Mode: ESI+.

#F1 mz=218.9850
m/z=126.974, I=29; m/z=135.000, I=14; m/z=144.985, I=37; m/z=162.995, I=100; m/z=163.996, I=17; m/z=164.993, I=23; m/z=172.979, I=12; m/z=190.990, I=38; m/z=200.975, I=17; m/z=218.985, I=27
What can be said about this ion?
Likely inorganic or metal-containing ion. tR 0.2 min.

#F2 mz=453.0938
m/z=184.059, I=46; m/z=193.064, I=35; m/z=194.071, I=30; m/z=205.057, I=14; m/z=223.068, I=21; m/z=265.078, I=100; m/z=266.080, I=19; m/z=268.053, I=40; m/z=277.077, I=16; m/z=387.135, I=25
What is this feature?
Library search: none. Formula: undetermined. tR 0.3 min.

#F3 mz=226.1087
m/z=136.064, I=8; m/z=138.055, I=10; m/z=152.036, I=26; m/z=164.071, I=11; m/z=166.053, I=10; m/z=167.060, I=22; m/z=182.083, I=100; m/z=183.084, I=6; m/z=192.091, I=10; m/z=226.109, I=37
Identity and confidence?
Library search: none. Candidate ion formulas, none certain: C11H16NO4+ (score 0.28, explains 41%). tR 0.4 min.

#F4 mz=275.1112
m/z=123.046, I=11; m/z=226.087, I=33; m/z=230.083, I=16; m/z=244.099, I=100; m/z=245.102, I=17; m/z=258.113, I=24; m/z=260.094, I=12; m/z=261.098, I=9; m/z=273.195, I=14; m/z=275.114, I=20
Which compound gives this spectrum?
Best ion formula, uncertain: C15H16NO4+. What was isolated is the M+1 isotope of that ion. tR 0.4 min.

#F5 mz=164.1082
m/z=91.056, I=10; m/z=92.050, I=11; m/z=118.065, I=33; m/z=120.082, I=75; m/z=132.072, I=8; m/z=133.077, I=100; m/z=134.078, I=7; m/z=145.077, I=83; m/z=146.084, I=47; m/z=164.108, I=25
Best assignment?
Best ion formula, uncertain: C10H14NO+. A better scan would help confirm this. Much of the strong signal is not assigned to this ion. tR 0.4 min.

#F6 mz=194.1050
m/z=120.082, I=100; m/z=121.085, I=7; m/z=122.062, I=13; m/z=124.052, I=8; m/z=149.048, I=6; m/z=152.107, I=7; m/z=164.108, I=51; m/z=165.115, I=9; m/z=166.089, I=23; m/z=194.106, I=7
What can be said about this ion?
Best ion formula, uncertain: C8H12N5O+. This spectrum alone may not be enough to confirm it. tR 0.4 min.

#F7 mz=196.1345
m/z=118.066, I=5 [C8H8N+ (C3H10O2 lost)]; m/z=120.082, I=100 [C8H10N+ (C3H8O2 lost)]; m/z=121.087, I=11; m/z=122.062, I=11; m/z=152.073, I=4; m/z=152.106, I=6; m/z=164.108, I=68 [C10H14NO+ (CH4O lost)]; m/z=165.115, I=11; m/z=166.087, I=31 [C9H12NO2+ (C2H6 lost)]; m/z=196.134, I=31 [precursor]
Annotation?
Best ion formula, uncertain: C11H18NO2+. Another ion of the same compound would help confirm this. tR 0.5 min.

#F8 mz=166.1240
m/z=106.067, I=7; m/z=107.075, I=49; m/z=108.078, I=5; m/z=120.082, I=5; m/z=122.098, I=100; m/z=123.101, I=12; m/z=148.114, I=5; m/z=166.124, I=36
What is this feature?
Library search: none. Formula: undetermined. Fragments with one fitting formula: 122.098 C8H12N+, 120.082 C8H10N+. tR 0.5 min.

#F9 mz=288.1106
m/z=107.052, I=8; m/z=135.044, I=8; m/z=136.062, I=100 [C5H6N5+ (C8H8O3 lost)]; m/z=138.055, I=5 [C7H8NO2+ (C6H6N4O lost)]; m/z=177.098, I=11; m/z=212.074, I=5; m/z=255.073, I=6; m/z=258.084, I=7; m/z=268.086, I=7; m/z=286.094, I=6
Which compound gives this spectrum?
Best ion formula, uncertain: C13H14N5O3+. tR 0.5 min.
Chance of each structure for C13H13N5O3 [M+H]+: 0.42 C#CC(O)C1=CC(n2cnc3c(N)ncnc32)C(O)C1O; 0.58 not listed

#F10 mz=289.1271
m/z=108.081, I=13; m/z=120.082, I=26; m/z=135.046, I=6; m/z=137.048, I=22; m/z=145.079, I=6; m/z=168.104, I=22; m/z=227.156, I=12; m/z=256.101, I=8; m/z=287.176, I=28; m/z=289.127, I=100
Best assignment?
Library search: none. Formula: undetermined. Fragments with one fitting formula: 120.082 C8H10N+, 108.081 C7H10N+. Possible markers: 120.082 (phenylalanine immonium). tR 0.5 min.

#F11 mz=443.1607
m/z=122.072, I=72 [C6H8N3+]; m/z=123.080, I=51 [C6H9N3+•]; m/z=281.108, I=100 [C12H17N4O2S+ (C6H10O5 lost)]; m/z=282.110, I=14; m/z=283.105, I=6 [C11H15N4O5+ (C7H12O2S lost)]; m/z=443.160, I=63 [precursor]
Identity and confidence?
Best ion formula, uncertain: C18H27N4O7S+. tR 0.5 min.
Chance of each structure for C18H26N4O7S [M+H]+: 0.17 Cc1ncc(Cn2c(C)c(CCOC3OC(CO)C(O)C(O)C3O)sc2=O)c(N)n1 (in silico); 0.83 not listed

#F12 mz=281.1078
m/z=122.072, I=10 [C6H8N3+ (C6H9NO2S lost)]; m/z=123.080, I=100 [C6H9N3+•]; m/z=124.084, I=7; m/z=281.108, I=18 [precursor]
Which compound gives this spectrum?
[M+H]+ of C12H16N4O2S; best candidate, uncertain: Cc1ncc(Cn2c(C)c(CCO)sc2=O)c(N)n1. tR 0.6 min.
Chance of each structure for C12H16N4O2S [M+H]+: 0.66 Cc1ncc(Cn2c(C)c(CCO)sc2=O)c(N)n1; 0.34 not listed

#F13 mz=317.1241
m/z=137.061, I=100 [C8H9O2+ (C6H12O6 lost)]; m/z=149.061, I=29 [C9H9O2+ (C5H12O6 lost)]; m/z=151.077, I=48 [C9H11O2+ (C5H10O6 lost)]; m/z=157.066, I=20 [C11H9O+ (C3H12O7 lost)]; m/z=161.061, I=27 [C10H9O2+ (C4H12O6 lost)]; m/z=165.056, I=21 [C9H9O3+ (C5H12O5 lost)]; m/z=175.077, I=30 [C11H11O2+ (C3H10O6 lost)]; m/z=179.071, I=39 [C10H11O3+ (C4H10O5 lost)]; m/z=191.072, I=18 [C11H11O3+ (C3H10O5 lost)]; m/z=203.072, I=35 [C12H11O3+ (C2H10O5 lost)]
Annotation?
Tentatively Hydroxytyrosol 1-O-glucoside, OCC1OC(OCCc2ccc(O)c(O)c2)C(O)C(O)C1O or a related isomer (C14H20O8, [M+H]+). tR 0.7 min.
Chance of each structure for C14H20O8 [M+H]+: 0.11 Hydroxytyrosol 1-O-glucoside, OCC1OC(OCCc2ccc(O)c(O)c2)C(O)C(O)C1O; 0.89 not listed

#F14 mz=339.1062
m/z=137.060, I=13 [C8H9O2+]; m/z=157.086, I=5 [C8H13O3+ (C6H7NaO5 lost)]; m/z=168.090, I=6; m/z=178.089, I=6; m/z=339.107, I=100 [precursor]
Which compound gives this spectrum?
Best ion formula, uncertain: C14H20NaO8+. tR 0.7 min.
Chance of each structure for C14H20O8 [M+Na]+: 0.35 Hydroxytyrosol 1-O-glucoside, OCC1OC(OCCc2ccc(O)c(O)c2)C(O)C(O)C1O; 0.65 not listed

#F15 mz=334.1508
m/z=85.031, I=9; m/z=119.051, I=8; m/z=127.040, I=10 [C6H7O3+]; m/z=136.062, I=6; m/z=137.060, I=100 [C8H9O2+ (C6H15NO6 lost)]; m/z=138.063, I=12; m/z=145.050, I=6 [C6H9O4+ (C8H15NO4 lost)]; m/z=151.077, I=6 [C9H11O2+ (C5H13NO6 lost)]; m/z=187.047, I=19 [C4H11O8+ (C10H13N lost)]; m/z=196.048, I=7
What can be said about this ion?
Tentatively 2-Hydroxy-4-(2-hydroxyethyl)phenyl-beta-D-glucopyranoside, OCCc1ccc(OC2OC(CO)C(O)C(O)C2O)c(O)c1 or a related isomer (C14H20O8, [M+NH4]+). Likely class: Organooxygen compounds. tR 0.7 min.
Chance of each structure for C14H20O8 [M+NH4]+: 0.10 2-Hydroxy-4-(2-hydroxyethyl)phenyl-beta-D-glucopyranoside, OCCc1ccc(OC2OC(CO)C(O)C(O)C2O)c(O)c1; 0.08 Hydroxytyrosol 1-O-glucoside, OCC1OC(OCCc2ccc(O)c(O)c2)C(O)C(O)C1O; 0.05 Cimidahurinine, OCCc1ccc(O)c(OC2OC(CO)C(O)C(O)C2O)c1; 0.77 not listed

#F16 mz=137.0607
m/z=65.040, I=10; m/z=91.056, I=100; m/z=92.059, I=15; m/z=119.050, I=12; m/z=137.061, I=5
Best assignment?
Best ion formula, uncertain: C8H9O2+. Possibly formed in the source. tR 0.7 min.

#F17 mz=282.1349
m/z=87.045, I=12 [C4H7O2+ (C10H13NO3 lost)]; m/z=120.082, I=7 [C8H10N+ (C6H10O5 lost)]; m/z=164.072, I=48 [C9H10NO2+ (C5H10O3 lost)]; m/z=165.080, I=10; m/z=166.053, I=9; m/z=166.088, I=62 [C9H12NO2+ (C5H8O3 lost)]; m/z=196.098, I=100 [C10H14NO3+ (C4H6O2 lost)]; m/z=197.102, I=9; m/z=280.119, I=9; m/z=282.135, I=37 [precursor]
Best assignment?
[M+H]+ of C14H19NO5, probably Sanfetrinem, COC1CCCC2C1=C(C(=O)O)N1C(=O)C(C(C)O)C21. tR 0.8 min.
Chance of each structure for C14H19NO5 [M+H]+: 0.80 Sanfetrinem, COC1CCCC2C1=C(C(=O)O)N1C(=O)C(C(C)O)C21; 0.03 COC1CCC2C(=C(C(=O)O)N3C(=O)C(C(C)O)C23)C1; 0.17 not listed

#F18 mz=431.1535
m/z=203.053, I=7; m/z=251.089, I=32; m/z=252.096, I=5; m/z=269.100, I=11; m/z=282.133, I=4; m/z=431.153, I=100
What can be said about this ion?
Composition C17H28NaO11+; not identified further. A better scan would help confirm this. tR 0.9 min.

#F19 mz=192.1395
m/z=132.082, I=30 [C9H10N+ (C3H8O lost)]; m/z=133.089, I=23 [C9H11N+•]; m/z=148.114, I=100 [C10H14N+ (C2H4O lost)]; m/z=149.117, I=11; m/z=176.108, I=5 [C11H14NO+ (CH4 lost)]; m/z=192.139, I=65 [precursor]
What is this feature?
C12H18NO+; most likely C12H17NO as [M+H]+. No structure assigned. tR 1.2 min.

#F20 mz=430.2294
m/z=97.030, I=32 [C5H5O2+]; m/z=99.046, I=22; m/z=111.046, I=23 [C6H7O2+]; m/z=113.063, I=19; m/z=115.038, I=18; m/z=141.056, I=31 [C7H9O3+]; m/z=155.071, I=93 [C8H11O3+]; m/z=173.082, I=100 [C8H13O4+]; m/z=205.109, I=19 [C9H17O5+]; m/z=361.141, I=21
Identity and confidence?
Best ion formula, uncertain: C17H36NO11+. Another ion of the same compound would help confirm this. tR 1.3 min.

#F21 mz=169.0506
m/z=68.998, I=9 [C3HO2+ (C5H8O2 lost)]; m/z=111.009, I=100 [C5H3O3+ (C3H6O lost)]; m/z=112.014, I=9; m/z=125.024, I=4 [C6H5O3+ (C2H4O lost)]; m/z=126.032, I=26 [C6H6O3+•]; m/z=141.056, I=39 [C7H9O3+ (CO lost)]
Which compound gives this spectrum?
[M+H]+ of C8H8O4; best candidate, uncertain: 2,6-Dimethoxyquinone, COC1=CC(=O)C=C(OC)C1=O. Likely class: Organooxygen compounds. tR 1.4 min.
Chance of each structure for C8H8O4 [M+H]+: 0.60 2,6-Dimethoxyquinone, COC1=CC(=O)C=C(OC)C1=O; 0.14 2,5-Dimethoxy-1,4-benzoquinone, COC1=CC(=O)C(OC)=CC1=O; 0.05 4,5-dimethoxycyclohexa-3,5-diene-1,2-dione, COC1=CC(=O)C(=O)C=C1OC; 0.04 3,5-dimethoxycyclohexa-3,5-diene-1,2-dione, COC1=CC(=O)C(=O)C(OC)=C1; 0.17 not listed

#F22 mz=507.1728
m/z=135.045, I=5 [C8H7O2+]; m/z=163.040, I=100 [C9H7O3+]; m/z=164.044, I=12; m/z=181.049, I=4; m/z=325.092, I=6
What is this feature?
Tentatively hebitol II, O=C(C=Cc1ccc(O)c(O)c1)OCC1OC(OCC(O)C(O)C(O)C(O)CO)C(O)C(O)C1O or a related isomer (C21H30O14, [M+H]+). Likely class: Fatty Acyls. tR 1.5 min.
Chance of each structure for C21H30O14 [M+H]+: 0.61 hebitol II, O=C(C=Cc1ccc(O)c(O)c1)OCC1OC(OCC(O)C(O)C(O)C(O)CO)C(O)C(O)C1O; 0.39 not listed

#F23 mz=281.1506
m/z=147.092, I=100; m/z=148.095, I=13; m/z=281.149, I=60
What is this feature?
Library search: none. Candidate ion formulas, none certain: C14H21N2O4+ (score 0.48, explains 72%). Fragments with one fitting formula: 147.092 C9H11N2+. tR 1.5 min.

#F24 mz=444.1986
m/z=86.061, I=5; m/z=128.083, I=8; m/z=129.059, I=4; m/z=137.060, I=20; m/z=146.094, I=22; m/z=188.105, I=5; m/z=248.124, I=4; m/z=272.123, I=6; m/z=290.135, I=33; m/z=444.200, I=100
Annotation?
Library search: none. Formula: undetermined. Fragments with one fitting formula: 128.083 C5H10N3O+, 86.061 C4H8NO+. tR 1.5 min.

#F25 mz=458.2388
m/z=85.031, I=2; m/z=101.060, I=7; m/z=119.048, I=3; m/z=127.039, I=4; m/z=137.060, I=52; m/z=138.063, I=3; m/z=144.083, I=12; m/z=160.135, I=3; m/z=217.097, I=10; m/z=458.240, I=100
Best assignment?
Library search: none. Formula: undetermined. Fragments with one fitting formula: 160.135 C8H18NO2+, 101.060 C5H9O2+. tR 1.6 min.

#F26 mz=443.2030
m/z=147.093, I=25 [C9H11N2+]; m/z=281.151, I=72 [C14H21N2O4+ (C6H10O5 lost)]; m/z=282.152, I=11; m/z=443.203, I=100 [precursor]
Best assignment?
Best ion formula, uncertain: C20H31N2O9+. tR 1.6 min.

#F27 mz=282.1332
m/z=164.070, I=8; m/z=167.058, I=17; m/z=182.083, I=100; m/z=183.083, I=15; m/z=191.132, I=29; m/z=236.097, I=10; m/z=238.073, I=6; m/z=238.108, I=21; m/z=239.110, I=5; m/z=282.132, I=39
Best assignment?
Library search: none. Candidate ion formulas, none certain: C14H20NO5+ (score 0.42, explains 51%). tR 1.8 min.

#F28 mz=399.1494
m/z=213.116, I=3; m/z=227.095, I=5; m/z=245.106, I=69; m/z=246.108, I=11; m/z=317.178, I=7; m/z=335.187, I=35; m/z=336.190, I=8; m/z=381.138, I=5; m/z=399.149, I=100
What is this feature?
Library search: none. Candidate ion formulas, none certain: C20H23N4O3S+ (score 0.62, explains 81%). Top candidate: [M+H]+ of C20H22N4O3S. If C20H23N4O3S+: assigned ions: 335.187 C20H23N4O+, 317.178 C20H21N4+, 245.106 C12H13N4O2+, 227.095 C12H11N4O+. tR 1.9 min.

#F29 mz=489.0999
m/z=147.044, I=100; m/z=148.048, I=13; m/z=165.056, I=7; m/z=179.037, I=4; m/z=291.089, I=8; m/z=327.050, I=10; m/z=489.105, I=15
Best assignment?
Composition C21H22NaO12+; not identified further. Another ion of the same compound would help confirm this. tR 1.9 min.

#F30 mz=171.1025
m/z=81.071, I=9 [C6H9+ (C3H6O3 lost)]; m/z=85.067, I=7; m/z=91.055, I=23 [C7H7+ (C2H8O3 lost)]; m/z=93.071, I=12 [C7H9+ (C2H6O3 lost)]; m/z=95.086, I=4 [C7H11+ (C2H4O3 lost)]; m/z=105.070, I=4 [C8H9+ (CH6O3 lost)]; m/z=107.086, I=7 [C8H11+ (CH2O2 + H2O lost)]; m/z=111.081, I=100 [C7H11O+ (C2H4O2 lost)]; m/z=112.085, I=7
Annotation?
C9H15O3+; most likely C9H14O3 as [M+H]+. No structure assigned. tR 2.2 min.

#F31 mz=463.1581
m/z=205.048, I=100 [C9H10NaO4+]; m/z=206.053, I=7; m/z=266.077, I=23 [C11H15NaO6+•]; m/z=267.081, I=5; m/z=463.159, I=89 [precursor]
Which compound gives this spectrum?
[M+Na]+ of C21H28O10; best candidate, uncertain: COc1cc(C(O)C(CO)Oc2c(OC)cc(C(O)C(O)CO)cc2OC)ccc1O. tR 2.4 min.
Chance of each structure for C21H28O10 [M+Na]+: 0.60 COc1cc(C(O)C(CO)Oc2c(OC)cc(C(O)C(O)CO)cc2OC)ccc1O; 0.40 not listed

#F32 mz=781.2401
m/z=151.040, I=68 [C8H7O3+]; m/z=152.046, I=9; m/z=193.051, I=35 [C10H9O4+]; m/z=211.061, I=100 [C10H11O5+]; m/z=211.098, I=6 [C11H15O4+]; m/z=212.062, I=12; m/z=229.072, I=30 [C10H13O6+]; m/z=230.072, I=4
What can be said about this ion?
Best ion formula, uncertain: C32H45O22+. tR 2.5 min.
Chance of each structure for C16H22O11 [2M+H]+: 0.14 Secologanoside 7-methyl ester, C=CC1C(OC2OC(CO)C(O)C(O)C2O)OC=C(C(=O)O)C1CC(=O)O; 0.86 not listed

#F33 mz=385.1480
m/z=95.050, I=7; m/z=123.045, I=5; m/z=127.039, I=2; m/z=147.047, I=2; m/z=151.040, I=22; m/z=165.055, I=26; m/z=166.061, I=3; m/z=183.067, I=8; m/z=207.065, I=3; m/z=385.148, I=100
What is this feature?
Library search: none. Candidate ion formulas, none certain: C16H26NaO9+ (score 0.72, explains 94%). Top candidate: [M+Na]+ of C16H26O9. If C16H26NaO9+: fragments: 207.065 C9H12NaO4+, 183.067 C9H11O4+, 165.055 C9H9O3+, 151.040 C8H7O3+, 127.039 C6H7O3+, 123.045 C7H7O2+, 95.050 C6H7O+. tR 2.6 min.

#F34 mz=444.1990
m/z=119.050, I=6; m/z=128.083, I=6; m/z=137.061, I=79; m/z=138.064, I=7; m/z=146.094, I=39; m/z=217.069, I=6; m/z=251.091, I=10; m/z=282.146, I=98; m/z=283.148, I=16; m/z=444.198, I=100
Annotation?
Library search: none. Candidate ion formulas, none certain: C19H30N3O9+ (score 0.39, explains 84%). Mass differences fit C6H10O5 to 282.146. Fragments with one fitting formula: 128.083 C5H10N3O+. tR 2.7 min.

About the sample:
Source given for the study: food metagenome
Mass spectrometer: maXis
Study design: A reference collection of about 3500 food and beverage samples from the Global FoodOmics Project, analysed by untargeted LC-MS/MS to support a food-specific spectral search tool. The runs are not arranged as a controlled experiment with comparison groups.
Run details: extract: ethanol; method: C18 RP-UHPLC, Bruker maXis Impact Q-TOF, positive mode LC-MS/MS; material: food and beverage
Dataset: Global Foodomics dataset 3500
Keywords: food
Repository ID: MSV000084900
